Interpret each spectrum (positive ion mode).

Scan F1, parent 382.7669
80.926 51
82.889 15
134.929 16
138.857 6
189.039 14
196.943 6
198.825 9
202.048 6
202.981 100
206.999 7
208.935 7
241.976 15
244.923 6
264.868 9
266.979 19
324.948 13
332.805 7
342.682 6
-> Reads as inorganic or metal-containing ion. Observed at 550 s.

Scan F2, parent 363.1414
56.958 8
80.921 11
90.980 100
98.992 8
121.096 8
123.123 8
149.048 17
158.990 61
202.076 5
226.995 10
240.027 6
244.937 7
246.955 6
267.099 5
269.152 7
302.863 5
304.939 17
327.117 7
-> Ion formula probably C17H24NaO7+. This ion alone may not settle the call. Observed at 548 s.

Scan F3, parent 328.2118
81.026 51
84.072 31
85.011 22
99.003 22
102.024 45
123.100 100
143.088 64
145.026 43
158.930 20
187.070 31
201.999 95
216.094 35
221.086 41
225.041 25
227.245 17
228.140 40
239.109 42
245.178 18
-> Ion formula probably C17H30NO5+. A better scan would help confirm this. Much of the strong signal is not assigned to this ion. Observed at 549 s.

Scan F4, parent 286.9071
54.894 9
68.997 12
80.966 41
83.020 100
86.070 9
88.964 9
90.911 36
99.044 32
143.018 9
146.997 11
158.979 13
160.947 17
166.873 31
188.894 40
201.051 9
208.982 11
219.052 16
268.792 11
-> Reads as inorganic or metal-containing ion. A better scan would help confirm this. Observed at 549 s.

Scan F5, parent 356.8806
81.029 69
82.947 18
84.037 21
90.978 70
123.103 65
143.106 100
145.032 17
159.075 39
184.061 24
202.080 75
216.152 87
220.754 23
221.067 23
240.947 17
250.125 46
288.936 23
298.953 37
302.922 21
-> Not annotated. Observed at 550 s.

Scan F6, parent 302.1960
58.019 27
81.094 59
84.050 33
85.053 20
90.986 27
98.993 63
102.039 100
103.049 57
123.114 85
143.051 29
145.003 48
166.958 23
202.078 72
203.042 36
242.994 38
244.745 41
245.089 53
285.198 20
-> Ion formula probably C15H28NO5+. Much of the strong signal is not assigned to this ion. Observed at 548 s.

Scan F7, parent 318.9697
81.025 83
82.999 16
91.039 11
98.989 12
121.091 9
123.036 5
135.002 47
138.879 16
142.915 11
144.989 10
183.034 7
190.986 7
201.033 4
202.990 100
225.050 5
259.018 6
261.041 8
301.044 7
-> Reads as inorganic or metal-containing ion. A better scan would help confirm this. Observed at 551 s.

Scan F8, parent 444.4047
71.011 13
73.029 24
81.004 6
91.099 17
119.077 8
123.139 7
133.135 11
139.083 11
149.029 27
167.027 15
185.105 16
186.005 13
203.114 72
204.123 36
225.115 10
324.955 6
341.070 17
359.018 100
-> Ion formula probably C26H54NO4+. A better scan would help confirm this. Much of the strong signal is not assigned to this ion. Observed at 548 s.

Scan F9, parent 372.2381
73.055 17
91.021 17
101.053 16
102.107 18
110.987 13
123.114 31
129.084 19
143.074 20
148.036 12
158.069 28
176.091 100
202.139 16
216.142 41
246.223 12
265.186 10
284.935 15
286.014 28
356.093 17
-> Ion formula probably C19H34NO6+. Observed at 549 s.

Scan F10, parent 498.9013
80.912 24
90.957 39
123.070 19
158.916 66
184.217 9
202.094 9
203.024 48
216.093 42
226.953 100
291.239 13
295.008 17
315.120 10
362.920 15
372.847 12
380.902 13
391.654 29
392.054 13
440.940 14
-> Likely salt cluster ion: C7H3O10F6Na6+. A better scan would help confirm this. Observed at 551 s.

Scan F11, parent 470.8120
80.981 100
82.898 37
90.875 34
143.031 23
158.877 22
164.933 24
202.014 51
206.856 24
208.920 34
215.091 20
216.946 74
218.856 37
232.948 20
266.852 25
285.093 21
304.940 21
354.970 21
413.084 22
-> Reads as inorganic or metal-containing ion. Observed at 551 s.

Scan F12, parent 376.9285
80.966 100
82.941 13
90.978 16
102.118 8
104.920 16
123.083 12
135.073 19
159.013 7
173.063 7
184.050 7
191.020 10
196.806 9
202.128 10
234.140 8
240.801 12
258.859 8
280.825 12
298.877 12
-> Reads as inorganic or metal-containing ion. A better scan would help confirm this. Observed at 548 s.

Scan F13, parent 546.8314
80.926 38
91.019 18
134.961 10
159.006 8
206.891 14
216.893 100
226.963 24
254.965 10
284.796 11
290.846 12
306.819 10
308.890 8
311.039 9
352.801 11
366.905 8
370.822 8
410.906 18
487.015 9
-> Reads as inorganic or metal-containing ion. Observed at 551 s.

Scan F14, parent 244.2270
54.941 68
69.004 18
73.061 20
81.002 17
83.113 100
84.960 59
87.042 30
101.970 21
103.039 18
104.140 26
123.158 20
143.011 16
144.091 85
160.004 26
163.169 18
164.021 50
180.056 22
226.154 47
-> Ion formula probably C14H30NO2+. Much of the strong signal is not assigned to this ion. Observed at 550 s.

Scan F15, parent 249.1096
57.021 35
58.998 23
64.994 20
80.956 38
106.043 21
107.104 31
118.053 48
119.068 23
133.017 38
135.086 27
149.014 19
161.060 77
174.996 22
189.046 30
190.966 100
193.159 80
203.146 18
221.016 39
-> Composition C12H18NaO4+; not identified further. This ion alone may not settle the call. Observed at 550 s.

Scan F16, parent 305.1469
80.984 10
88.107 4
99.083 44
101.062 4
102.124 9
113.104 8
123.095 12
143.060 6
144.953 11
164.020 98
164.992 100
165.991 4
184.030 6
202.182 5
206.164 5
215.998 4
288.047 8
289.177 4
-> Composition C14H22N2NaO4+; not identified further. A better scan would help confirm this. Observed at 548 s.

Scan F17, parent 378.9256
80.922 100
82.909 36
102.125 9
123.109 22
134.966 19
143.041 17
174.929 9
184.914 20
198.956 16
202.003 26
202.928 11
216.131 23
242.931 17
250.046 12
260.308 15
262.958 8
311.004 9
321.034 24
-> Reads as inorganic or metal-containing ion. A better scan would help confirm this. Observed at 551 s.

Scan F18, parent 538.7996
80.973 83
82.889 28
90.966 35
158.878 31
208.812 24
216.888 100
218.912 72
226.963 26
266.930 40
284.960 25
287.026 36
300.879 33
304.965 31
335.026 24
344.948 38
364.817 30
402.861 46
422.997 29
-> Reads as inorganic or metal-containing ion. Observed at 548 s.

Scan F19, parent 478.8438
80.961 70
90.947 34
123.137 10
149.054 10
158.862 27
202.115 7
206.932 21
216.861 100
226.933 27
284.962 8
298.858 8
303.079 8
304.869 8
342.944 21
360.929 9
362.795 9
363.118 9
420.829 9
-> Reads as inorganic or metal-containing ion. Observed at 549 s.

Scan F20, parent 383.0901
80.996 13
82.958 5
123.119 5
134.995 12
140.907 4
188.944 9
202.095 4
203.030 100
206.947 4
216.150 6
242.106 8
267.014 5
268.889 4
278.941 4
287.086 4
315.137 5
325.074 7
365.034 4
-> Formula candidates: C16H19N2O7S+ (score 0.08, explains 41%). Observed at 551 s.

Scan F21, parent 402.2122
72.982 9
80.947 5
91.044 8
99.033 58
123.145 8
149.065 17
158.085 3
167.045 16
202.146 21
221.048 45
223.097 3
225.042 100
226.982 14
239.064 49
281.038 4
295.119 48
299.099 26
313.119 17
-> Reads as siloxane background ion. A better scan would help confirm this. Observed at 550 s.

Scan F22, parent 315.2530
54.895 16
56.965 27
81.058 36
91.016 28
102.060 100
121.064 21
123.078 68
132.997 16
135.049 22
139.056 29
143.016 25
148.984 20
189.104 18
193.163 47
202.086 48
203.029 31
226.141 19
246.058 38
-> Ion formula probably C18H35O4+. A better scan would help confirm this. Much of the strong signal is not assigned to this ion. Observed at 549 s.

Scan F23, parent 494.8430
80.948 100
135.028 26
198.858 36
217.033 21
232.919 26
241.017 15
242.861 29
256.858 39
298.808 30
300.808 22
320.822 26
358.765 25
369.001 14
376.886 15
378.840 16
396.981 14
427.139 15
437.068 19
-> Reads as inorganic or metal-containing ion. Observed at 551 s.

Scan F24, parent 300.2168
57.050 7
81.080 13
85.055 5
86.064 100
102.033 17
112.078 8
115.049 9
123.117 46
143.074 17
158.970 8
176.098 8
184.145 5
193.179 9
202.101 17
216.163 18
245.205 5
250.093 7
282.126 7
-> Ion formula probably C16H30NO4+. Much of the strong signal is not assigned to this ion. Observed at 550 s.

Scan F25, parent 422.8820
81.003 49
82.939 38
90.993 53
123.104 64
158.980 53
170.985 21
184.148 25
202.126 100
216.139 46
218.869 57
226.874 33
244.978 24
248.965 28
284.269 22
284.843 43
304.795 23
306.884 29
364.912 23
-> Reads as inorganic or metal-containing ion. A better scan would help confirm this. Observed at 548 s.

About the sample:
Sample origin: Homo sapiens
Mass spectrometer: Orbitrap Eclipse
This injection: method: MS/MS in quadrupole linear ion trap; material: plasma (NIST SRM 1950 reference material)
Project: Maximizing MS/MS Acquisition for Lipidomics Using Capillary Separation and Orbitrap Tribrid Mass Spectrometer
